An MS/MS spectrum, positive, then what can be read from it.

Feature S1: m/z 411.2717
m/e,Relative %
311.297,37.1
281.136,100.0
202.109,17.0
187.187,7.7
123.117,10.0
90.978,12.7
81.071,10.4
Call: Fragments with one fitting formula: 123.117 C9H15+, 81.071 C6H9+. Formula: undetermined. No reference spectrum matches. Elutes at 626 s.

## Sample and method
MS platform: Thermo Fusion
Sample: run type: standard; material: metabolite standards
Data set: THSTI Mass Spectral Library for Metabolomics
